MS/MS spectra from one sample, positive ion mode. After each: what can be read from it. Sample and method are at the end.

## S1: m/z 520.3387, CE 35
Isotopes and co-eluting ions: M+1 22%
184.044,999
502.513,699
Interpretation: Ion formula probably C26H51NO7P+. This scan alone may not settle the call. (p = 0.83). Retention time: 4914 s.

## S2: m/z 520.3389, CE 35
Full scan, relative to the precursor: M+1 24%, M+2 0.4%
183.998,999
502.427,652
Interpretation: Ion formula probably C26H51NO7P+. This scan alone may not settle the call. Much of the strong signal is not assigned to this ion. Retention time: 4921 s.

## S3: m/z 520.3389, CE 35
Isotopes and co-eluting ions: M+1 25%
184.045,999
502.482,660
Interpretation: Ion formula probably C26H51NO7P+. This scan alone may not settle the call. Retention time: 4910 s.

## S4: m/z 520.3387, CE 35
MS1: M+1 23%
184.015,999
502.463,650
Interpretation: Ion formula probably C26H51NO7P+. This scan alone may not settle the call. Retention time: 4912 s.

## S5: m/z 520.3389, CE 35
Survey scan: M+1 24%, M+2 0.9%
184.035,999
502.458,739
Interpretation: Ion formula probably C26H51NO7P+. This scan alone may not settle the call. Retention time: 4927 s.

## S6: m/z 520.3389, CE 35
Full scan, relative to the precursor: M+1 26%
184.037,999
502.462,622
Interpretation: Tentatively the lipid LPC 18:2 (C26H50NO7P, [M+H]+). This scan alone may not settle the call. (p = 0.57). Retention time: 4929 s.
Assigned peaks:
  184.037: C4H11NO5P+

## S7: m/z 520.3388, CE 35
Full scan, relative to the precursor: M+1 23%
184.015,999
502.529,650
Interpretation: Ion formula probably C26H51NO7P+. This scan alone may not settle the call. Retention time: 4907 s.

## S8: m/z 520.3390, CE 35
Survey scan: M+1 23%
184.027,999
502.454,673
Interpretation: Ion formula probably C26H51NO7P+. This scan alone may not settle the call. Retention time: 4925 s.

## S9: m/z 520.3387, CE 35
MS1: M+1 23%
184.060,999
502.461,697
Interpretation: Tentatively the lipid LPC 18:2 (C26H51NO7P, [M]+). (p = 0.62). Retention time: 4909 s.
Assigned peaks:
  184.060: C8H10NO4+

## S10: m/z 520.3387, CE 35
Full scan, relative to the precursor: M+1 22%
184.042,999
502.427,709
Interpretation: Ion formula probably C26H51NO7P+. This scan alone may not settle the call. Retention time: 4916 s.

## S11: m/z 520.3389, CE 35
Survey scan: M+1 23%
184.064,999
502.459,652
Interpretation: Ion formula probably C26H51NO7P+. This scan alone may not settle the call. (p = 0.89). Retention time: 4919 s.

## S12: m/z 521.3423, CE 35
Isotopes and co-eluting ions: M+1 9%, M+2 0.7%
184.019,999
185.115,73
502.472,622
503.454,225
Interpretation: Ion formula probably C26H51NO7P+. The selected precursor is its M+1 isotope peak. Retention time: 4909 s.

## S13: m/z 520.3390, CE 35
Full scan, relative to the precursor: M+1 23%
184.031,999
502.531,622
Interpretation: Tentatively the lipid LPC 18:2 (C26H50NO7P, [M+H]+). This scan alone may not settle the call. (p = 0.57). Retention time: 4932 s.

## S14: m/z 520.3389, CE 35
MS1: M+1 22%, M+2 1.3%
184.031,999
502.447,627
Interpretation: Tentatively the lipid LPC 18:2 (C26H50NO7P, [M+H]+). This scan alone may not settle the call. (p = 0.57). Retention time: 4923 s.

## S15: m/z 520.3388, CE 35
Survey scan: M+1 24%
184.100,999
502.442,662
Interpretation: Ion formula probably C26H51NO7P+. This scan alone may not settle the call. Retention time: 4918 s.

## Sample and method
Listed for the study as a whole: Petroselinum crispum, blank sample
Acquired on: LTQ-FT (Thermo Fisher Scientific)
Sample metadata: treatment: cultivation shelf grown, 34S labeled; cultivar: Paramount; tissue: root; organism: Petroselinum crispum
Dataset: LC-MS analysis of parsley
Repository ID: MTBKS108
